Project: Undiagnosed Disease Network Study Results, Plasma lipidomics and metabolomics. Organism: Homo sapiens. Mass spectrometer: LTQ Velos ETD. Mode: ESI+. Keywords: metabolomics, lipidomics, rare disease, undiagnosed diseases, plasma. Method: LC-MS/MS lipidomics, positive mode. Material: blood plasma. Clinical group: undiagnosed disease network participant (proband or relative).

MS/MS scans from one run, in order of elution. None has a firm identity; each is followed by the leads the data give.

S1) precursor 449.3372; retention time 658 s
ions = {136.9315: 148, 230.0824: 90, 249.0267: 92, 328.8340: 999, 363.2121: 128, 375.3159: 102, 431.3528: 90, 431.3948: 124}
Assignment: Tentative composition C26H45N2O4+. A better scan would help confirm this.

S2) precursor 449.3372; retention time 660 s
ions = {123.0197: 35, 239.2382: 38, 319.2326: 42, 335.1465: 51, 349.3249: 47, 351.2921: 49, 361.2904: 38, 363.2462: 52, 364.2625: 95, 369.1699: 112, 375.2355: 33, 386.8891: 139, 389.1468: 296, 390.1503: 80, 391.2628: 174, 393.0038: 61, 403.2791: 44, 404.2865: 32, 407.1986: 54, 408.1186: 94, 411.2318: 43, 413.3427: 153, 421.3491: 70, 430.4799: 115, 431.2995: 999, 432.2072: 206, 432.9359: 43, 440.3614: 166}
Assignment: Tentative composition C26H45N2O4+. A better scan would help confirm this.

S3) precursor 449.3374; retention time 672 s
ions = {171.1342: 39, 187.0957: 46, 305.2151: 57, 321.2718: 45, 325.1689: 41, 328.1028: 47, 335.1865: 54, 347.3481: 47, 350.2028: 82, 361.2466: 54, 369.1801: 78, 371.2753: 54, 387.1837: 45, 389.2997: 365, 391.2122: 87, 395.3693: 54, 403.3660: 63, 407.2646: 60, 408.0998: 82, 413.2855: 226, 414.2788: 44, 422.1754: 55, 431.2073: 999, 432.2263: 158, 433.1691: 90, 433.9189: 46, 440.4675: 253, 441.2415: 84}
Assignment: Tentative composition C26H45N2O4+. A better scan would help confirm this. Some main peaks are unassigned, so the spectrum may be mixed.

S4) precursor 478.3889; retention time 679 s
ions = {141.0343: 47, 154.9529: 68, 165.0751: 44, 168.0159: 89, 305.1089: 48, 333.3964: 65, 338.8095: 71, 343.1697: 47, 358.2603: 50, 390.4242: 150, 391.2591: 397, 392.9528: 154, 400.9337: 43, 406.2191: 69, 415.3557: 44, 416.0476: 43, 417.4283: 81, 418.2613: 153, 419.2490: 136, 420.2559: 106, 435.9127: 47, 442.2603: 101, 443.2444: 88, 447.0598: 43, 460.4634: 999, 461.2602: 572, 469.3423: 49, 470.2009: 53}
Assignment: Tentative composition C29H52NO4+. A better scan would help confirm this. Some main peaks are unassigned, so the spectrum may be mixed.

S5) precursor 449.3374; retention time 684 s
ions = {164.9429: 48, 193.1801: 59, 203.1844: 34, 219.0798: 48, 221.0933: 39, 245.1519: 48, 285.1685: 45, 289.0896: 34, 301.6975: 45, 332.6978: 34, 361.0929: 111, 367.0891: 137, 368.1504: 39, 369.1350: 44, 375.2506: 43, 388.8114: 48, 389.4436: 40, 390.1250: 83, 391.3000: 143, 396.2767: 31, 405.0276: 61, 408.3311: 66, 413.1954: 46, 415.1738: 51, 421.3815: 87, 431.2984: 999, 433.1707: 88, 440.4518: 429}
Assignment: Tentative composition C26H45N2O4+. A better scan would help confirm this. Some main peaks are unassigned, so the spectrum may be mixed.

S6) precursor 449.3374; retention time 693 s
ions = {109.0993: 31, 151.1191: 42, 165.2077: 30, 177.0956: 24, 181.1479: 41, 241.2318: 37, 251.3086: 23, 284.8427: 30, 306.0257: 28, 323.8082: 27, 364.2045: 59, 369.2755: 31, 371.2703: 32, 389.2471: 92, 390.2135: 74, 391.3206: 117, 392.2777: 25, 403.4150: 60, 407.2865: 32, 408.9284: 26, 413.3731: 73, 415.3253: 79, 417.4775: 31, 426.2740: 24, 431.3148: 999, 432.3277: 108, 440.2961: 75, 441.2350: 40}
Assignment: Tentative composition C26H45N2O4+. A better scan would help confirm this. Some main peaks are unassigned, so the spectrum may be mixed.

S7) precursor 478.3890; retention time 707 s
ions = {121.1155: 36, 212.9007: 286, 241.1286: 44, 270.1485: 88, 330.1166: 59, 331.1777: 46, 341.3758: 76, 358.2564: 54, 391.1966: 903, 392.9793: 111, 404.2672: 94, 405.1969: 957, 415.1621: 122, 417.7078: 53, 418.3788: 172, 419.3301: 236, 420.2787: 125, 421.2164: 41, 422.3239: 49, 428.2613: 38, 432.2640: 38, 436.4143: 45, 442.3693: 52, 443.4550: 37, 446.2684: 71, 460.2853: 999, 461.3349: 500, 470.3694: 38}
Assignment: Tentative composition C29H52NO4+. A better scan would help confirm this. Some main peaks are unassigned, so the spectrum may be mixed.

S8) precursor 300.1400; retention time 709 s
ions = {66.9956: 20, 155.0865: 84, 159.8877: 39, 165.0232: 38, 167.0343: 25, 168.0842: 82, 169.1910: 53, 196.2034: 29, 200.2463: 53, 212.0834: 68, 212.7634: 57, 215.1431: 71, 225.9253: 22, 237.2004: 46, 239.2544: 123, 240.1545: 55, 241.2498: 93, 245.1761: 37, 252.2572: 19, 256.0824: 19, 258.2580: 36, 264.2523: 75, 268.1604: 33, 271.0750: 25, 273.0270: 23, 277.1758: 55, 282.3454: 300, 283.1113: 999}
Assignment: Tentative composition C10H18N7O4+. A better scan would help confirm this.

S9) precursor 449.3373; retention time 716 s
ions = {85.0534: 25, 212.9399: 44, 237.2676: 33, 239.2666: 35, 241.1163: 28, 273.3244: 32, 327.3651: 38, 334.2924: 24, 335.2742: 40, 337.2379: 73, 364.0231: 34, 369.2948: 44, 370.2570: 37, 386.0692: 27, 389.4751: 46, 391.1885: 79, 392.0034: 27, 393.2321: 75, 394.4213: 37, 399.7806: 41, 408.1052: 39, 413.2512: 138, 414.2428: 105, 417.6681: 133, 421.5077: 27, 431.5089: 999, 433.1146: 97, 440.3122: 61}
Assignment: Tentative composition C26H45N2O4+. A better scan would help confirm this. Some main peaks are unassigned, so the spectrum may be mixed.

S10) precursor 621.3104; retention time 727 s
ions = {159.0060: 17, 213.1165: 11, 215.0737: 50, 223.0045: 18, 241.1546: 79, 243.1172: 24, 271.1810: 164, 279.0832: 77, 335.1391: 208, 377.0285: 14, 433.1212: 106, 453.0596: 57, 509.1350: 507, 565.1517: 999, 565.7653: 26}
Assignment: The ion is C33H51O7P2+. A better scan would help confirm this. Some main peaks are unassigned, so the spectrum may be mixed.

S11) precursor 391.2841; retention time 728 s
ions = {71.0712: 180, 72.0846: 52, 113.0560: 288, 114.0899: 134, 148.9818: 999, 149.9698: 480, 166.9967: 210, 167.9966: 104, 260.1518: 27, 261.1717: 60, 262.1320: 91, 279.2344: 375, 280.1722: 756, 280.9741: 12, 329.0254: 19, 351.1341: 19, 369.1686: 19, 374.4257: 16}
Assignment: Tentative composition C24H39O4+. A better scan would help confirm this. Some main peaks are unassigned, so the spectrum may be mixed.

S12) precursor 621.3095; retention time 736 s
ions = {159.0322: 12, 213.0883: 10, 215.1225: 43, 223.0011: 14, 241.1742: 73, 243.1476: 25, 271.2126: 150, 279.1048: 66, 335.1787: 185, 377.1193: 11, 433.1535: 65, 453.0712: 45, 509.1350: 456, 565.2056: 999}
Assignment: The ion is C33H51O7P2+. A better scan would help confirm this. Some main peaks are unassigned, so the spectrum may be mixed.

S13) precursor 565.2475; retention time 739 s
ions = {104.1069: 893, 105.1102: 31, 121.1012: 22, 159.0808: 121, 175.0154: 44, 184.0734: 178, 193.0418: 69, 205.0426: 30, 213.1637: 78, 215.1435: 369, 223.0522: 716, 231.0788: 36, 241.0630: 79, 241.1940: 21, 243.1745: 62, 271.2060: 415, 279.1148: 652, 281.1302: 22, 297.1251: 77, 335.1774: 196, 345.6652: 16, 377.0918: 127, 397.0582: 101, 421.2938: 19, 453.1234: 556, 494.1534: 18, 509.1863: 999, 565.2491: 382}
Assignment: Mass differences fit C4H8 to 509.1863. Small ions: 104.1069 C5H14NO+. Formula: undetermined. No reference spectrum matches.

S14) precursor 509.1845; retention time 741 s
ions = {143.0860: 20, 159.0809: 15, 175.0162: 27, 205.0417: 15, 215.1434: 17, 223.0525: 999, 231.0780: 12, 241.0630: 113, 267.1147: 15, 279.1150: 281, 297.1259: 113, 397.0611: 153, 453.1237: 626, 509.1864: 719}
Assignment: Likely metal adduct ion.

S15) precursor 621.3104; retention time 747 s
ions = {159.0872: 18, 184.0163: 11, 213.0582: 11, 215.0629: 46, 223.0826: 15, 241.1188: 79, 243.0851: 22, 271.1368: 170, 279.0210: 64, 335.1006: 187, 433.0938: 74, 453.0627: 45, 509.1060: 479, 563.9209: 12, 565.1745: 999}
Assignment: The ion is C33H51O7P2+. A better scan would help confirm this. Some main peaks are unassigned, so the spectrum may be mixed.

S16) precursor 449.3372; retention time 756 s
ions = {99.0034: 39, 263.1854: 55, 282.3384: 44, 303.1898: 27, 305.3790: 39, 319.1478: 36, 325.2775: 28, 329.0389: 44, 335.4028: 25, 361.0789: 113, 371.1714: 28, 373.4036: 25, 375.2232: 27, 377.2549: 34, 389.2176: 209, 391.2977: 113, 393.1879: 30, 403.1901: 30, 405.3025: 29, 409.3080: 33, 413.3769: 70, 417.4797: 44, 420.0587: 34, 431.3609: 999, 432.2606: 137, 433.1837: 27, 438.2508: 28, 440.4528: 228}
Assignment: Tentative composition C26H45N2O4+. A better scan would help confirm this. Some main peaks are unassigned, so the spectrum may be mixed.

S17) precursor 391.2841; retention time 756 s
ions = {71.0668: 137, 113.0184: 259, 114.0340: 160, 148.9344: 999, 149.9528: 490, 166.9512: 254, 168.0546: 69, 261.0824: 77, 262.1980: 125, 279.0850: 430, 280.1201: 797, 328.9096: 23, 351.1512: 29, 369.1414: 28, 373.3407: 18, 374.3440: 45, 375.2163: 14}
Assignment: Tentative composition C24H39O4+. A better scan would help confirm this. Some main peaks are unassigned, so the spectrum may be mixed.

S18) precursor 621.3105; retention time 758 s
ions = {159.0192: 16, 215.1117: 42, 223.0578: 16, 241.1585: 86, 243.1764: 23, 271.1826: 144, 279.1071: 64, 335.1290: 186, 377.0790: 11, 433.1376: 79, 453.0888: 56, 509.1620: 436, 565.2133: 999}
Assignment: The ion is C33H51O7P2+. A better scan would help confirm this. Some main peaks are unassigned, so the spectrum may be mixed.

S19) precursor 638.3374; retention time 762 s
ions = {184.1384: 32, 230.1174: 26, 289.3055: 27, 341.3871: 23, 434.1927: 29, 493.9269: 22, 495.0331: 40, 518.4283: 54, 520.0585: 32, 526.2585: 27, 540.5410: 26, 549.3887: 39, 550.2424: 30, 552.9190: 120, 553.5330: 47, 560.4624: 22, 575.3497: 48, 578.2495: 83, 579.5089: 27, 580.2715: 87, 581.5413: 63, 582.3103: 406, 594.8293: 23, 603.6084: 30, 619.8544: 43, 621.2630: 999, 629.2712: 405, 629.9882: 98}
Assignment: Tentative composition C33H54NO7P2+. This ion alone may not settle the call. Some main peaks are unassigned, so the spectrum may be mixed.
